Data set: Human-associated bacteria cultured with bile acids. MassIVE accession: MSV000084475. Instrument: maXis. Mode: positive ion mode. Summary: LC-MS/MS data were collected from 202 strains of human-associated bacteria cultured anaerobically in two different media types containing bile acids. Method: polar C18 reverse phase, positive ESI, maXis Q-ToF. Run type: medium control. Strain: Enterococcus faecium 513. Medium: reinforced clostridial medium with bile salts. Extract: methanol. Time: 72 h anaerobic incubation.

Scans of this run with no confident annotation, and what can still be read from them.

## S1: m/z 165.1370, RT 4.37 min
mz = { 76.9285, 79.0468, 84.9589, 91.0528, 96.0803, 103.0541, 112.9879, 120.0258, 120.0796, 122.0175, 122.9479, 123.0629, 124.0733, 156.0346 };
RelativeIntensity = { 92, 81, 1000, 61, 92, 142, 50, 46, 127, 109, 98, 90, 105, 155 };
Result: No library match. Formula: undetermined. Precursor loses C2H7N to 120.0796. Low-mass fragments fit 96.0803 C6H10N+.

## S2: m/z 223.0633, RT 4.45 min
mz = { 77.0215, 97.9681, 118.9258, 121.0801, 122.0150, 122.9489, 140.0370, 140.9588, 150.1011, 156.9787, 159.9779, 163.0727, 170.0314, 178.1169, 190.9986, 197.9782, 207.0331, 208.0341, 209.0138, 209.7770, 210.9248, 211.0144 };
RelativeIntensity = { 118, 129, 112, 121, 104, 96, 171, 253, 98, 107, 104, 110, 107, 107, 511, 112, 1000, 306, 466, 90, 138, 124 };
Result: Tentative composition C9H19S3+. This scan alone may not settle the call. Much of the strong signal is not assigned to this ion.

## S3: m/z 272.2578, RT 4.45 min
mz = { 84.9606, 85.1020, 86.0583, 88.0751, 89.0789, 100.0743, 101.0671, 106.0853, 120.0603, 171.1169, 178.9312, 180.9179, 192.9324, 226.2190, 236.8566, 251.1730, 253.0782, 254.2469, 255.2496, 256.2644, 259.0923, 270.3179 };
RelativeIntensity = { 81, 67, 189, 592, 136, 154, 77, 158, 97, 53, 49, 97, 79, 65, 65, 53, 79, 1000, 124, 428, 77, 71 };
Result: Likely formula C16H33NO2 ([M+H]+, ion C16H34NO2+). Estimated probability 0.85.
Possible structures for C16H33NO2 [M+H]+ (probability): delmopinol, CCCC(CCC)CCCC1COCCN1CCO 0.22; 3-dehydrohexadecasphinganine, CCCCCCCCCCCCCC(=O)C(N)CO 0.05; something else 0.73
Fragment ions: 85.1020 C6H13+; 88.0751 C4H10NO+; 106.0853 C4H12NO2+; 254.2469 C16H32NO+ loss of H2O

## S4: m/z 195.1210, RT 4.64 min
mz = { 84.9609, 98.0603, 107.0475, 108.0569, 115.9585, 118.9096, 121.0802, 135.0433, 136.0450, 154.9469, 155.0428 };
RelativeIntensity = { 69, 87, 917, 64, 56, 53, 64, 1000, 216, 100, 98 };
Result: Ion formula C11H16NO2+; adduct and structure open. The selected precursor is its M+1 isotope peak.

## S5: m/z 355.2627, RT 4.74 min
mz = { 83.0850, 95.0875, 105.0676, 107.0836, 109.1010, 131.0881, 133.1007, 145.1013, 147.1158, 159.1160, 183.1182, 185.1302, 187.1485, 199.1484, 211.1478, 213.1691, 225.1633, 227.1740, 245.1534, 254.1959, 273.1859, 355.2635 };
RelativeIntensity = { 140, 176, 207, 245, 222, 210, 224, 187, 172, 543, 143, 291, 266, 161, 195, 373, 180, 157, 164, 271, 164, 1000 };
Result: Ion formula C24H35O2+; adduct and structure open.

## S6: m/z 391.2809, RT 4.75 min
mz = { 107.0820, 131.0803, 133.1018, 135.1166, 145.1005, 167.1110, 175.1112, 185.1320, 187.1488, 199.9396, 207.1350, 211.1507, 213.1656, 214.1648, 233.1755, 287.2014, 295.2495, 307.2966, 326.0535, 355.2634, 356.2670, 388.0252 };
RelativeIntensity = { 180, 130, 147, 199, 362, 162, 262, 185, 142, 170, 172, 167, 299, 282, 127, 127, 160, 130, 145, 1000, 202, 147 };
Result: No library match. Formula: undetermined. Low-mass fragments fit 145.1005 C11H13+, 135.1166 C10H15+, 133.1018 C10H13+.

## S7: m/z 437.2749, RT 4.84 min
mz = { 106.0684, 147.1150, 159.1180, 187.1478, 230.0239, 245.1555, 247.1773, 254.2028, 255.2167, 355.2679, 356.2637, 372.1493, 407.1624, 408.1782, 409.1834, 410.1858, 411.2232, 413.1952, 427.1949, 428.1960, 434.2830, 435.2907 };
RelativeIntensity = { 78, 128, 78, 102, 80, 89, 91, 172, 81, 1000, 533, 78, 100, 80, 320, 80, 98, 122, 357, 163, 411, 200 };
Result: Tentative composition C25H41O4S+. This scan alone may not settle the call. Much of the strong signal is not assigned to this ion.

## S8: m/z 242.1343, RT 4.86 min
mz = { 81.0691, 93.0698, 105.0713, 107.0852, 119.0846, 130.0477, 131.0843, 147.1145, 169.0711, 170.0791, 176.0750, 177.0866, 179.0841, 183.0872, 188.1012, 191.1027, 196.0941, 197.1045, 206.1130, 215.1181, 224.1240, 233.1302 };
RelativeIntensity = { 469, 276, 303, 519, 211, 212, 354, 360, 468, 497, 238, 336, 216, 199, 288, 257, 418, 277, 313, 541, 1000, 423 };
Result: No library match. Formula: undetermined. Precursor loses H2O to 224.1240, 2 H2O to 206.1130.

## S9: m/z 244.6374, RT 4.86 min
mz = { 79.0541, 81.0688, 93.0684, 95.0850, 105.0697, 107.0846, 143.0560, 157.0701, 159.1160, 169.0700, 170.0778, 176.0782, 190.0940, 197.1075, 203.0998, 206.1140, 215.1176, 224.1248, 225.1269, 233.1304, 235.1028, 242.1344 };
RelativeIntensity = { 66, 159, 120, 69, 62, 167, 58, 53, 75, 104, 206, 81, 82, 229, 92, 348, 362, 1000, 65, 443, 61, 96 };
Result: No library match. Formula: undetermined.

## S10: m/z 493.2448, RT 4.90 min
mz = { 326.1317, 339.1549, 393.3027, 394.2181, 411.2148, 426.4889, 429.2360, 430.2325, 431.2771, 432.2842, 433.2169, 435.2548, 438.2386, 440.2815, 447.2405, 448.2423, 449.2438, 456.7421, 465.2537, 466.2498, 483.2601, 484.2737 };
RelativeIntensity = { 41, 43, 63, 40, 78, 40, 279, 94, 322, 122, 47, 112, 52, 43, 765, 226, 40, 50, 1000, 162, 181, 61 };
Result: Tentative composition C27H33N4O5+. This scan alone may not settle the call.

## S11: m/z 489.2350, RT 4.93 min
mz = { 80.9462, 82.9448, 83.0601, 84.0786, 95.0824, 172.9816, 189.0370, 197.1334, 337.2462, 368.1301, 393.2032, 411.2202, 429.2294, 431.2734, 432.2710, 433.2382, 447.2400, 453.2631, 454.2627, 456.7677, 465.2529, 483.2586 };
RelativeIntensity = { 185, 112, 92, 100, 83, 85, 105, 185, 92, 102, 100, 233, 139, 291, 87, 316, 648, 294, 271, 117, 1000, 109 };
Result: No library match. Formula: undetermined. Low-mass fragments fit 83.0601 C4H7N2+.

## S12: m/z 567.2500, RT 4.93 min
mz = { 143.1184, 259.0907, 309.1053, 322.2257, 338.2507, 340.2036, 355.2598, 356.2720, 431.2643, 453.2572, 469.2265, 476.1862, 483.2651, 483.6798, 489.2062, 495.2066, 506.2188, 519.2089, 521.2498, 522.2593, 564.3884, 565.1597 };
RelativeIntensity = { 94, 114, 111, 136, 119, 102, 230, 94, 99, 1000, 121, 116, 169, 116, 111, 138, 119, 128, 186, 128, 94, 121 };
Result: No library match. Formula: undetermined. Precursor loses C3H9NO2 to 476.1862. Low-mass fragments fit 143.1184 C7H15N2O+.

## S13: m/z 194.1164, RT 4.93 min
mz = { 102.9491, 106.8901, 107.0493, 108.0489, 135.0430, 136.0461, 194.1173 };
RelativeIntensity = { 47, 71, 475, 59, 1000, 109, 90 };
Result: Tentative composition C11H16NO2+. This scan alone may not settle the call.

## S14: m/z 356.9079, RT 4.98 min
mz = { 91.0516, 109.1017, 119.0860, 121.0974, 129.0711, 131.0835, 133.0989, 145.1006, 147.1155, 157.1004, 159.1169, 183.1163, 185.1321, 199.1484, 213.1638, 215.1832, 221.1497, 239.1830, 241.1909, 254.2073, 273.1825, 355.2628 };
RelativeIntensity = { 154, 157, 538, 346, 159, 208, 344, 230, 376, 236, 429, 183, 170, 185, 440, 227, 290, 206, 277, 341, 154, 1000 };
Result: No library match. Formula: undetermined. Low-mass fragments fit 145.1006 C11H13+, 119.0860 C9H11+, 109.1017 C8H13+.

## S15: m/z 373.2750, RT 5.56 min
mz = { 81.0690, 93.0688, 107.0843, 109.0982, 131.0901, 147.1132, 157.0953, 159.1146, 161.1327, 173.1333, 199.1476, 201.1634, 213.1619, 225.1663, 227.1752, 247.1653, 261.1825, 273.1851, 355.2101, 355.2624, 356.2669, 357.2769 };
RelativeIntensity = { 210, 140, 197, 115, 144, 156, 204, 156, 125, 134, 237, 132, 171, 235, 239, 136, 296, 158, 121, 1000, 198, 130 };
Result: Ion formula C24H37O3+; adduct and structure open.

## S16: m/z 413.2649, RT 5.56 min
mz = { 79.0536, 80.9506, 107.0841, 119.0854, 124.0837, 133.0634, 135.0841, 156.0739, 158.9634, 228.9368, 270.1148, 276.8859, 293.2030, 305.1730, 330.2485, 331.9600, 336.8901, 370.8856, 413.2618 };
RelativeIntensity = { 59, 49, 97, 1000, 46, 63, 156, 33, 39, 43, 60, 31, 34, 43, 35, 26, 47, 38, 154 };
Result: Likely formula C24H38O4 ([M+Na]+, ion C24H38NaO4+). This ion alone may not settle the call. Estimated probability 0.70.
Fragment ions: 79.0536 C6H7+; 119.0854 C9H11+; 413.2618 C24H38NaO4+ precursor

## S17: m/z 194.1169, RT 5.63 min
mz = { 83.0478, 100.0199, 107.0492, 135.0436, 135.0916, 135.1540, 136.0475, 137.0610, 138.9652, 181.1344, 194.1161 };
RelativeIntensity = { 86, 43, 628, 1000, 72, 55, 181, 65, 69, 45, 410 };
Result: Ion formula C11H16NO2+; adduct and structure open. This scan alone may not settle the call. Estimated probability 0.97.
Fragment ions: 107.0492 C7H7O+ loss of C4H9NO; 135.0436 C8H7O2+ loss of C3H9N; 194.1161 C11H16NO2+ precursor

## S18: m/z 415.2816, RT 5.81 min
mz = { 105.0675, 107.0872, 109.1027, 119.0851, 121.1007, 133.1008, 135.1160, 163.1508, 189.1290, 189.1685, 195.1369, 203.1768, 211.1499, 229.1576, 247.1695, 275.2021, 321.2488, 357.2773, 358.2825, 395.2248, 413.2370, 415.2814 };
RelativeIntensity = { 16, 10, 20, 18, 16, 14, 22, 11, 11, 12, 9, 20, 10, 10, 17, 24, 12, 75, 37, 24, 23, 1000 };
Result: Tentatively Deoxycholic acid, CC(CCC(=O)O)C1CCC2C3CCC4CC(O)CCC4(C)C3CC(O)C12C or a related isomer (C24H40O4, [M+Na]+). Estimated probability 0.56.
Possible structures for C24H40O4 [M+Na]+ (probability): Deoxycholic acid, CC(CCC(=O)O)C1CCC2C3CCC4CC(O)CCC4(C)C3CC(O)C12C 0.07; 1beta,3alpha-Dihydroxy-5beta-cholan-24-oic Acid, CC(CCC(=O)O)C1CCC2C3CCC4CC(O)CC(O)C4(C)C3CCC12C 0.04; Avideoxycholic acid, CC(CCC(=O)O)C1C(O)CC2C3CCC4CC(O)CCC4(C)C3CCC21C 0.04; ChenoDeoxyCholic acid, CC(CCC(=O)O)C1CCC2C3C(O)CC4CC(O)CCC4(C)C3CCC12C 0.04; CC(CCC(=O)O)C1CC(O)C2C3CCC4CC(O)CCC4(C)C3CCC12C 0.03; something else 0.78
Fragment ions: 119.0851 C9H11+; 121.1007 C9H13+; 133.1008 C10H13+; 135.1160 C10H15+; 195.1369 C12H19O2+; 247.1695 C16H23O2+; 275.2021 C18H27O2+; 415.2814 C24H40NaO4+ precursor

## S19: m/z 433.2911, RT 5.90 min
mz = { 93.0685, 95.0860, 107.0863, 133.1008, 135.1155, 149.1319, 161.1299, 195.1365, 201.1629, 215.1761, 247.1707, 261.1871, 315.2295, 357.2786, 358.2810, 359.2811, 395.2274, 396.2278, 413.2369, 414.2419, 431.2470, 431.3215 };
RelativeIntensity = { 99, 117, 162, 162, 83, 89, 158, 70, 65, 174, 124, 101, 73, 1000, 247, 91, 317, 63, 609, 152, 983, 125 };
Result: Ion formula C24H42NaO5+; adduct and structure open. This ion alone may not settle the call.

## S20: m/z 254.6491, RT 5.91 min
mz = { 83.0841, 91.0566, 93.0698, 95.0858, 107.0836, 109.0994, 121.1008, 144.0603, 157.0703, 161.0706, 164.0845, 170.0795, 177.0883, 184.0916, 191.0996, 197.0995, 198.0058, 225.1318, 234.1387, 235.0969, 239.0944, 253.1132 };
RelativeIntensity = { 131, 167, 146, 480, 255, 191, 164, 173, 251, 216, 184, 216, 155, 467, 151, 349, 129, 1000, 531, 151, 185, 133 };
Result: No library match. Formula: undetermined.

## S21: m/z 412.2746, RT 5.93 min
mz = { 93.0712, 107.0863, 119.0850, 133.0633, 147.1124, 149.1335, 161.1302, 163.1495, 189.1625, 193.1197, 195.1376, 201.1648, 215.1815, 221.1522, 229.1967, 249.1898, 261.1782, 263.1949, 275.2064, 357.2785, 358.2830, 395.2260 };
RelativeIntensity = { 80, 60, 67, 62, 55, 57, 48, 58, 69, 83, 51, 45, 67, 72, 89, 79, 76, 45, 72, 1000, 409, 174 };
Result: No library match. Formula: undetermined. Low-mass fragments fit 147.1124 C6H15N2O2+, 119.0850 C9H11+, 107.0863 C8H11+.

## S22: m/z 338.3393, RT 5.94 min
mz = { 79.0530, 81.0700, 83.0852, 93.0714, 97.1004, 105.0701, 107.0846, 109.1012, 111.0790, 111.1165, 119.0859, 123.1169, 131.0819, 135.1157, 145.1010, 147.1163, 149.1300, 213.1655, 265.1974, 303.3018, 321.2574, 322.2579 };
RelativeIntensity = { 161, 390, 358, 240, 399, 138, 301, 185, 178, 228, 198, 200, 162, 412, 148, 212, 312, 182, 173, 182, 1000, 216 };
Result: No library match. Formula: undetermined. Precursor loses H2O + NH3 to 303.3018. Low-mass fragments fit 123.1169 C9H15+, 119.0859 C9H11+, 111.1165 C8H15+, 109.1012 C8H13+, 107.0846 C8H11+, 105.0701 C8H9+, 97.1004 C7H13+, 83.0852 C6H11+, 81.0700 C6H9+.
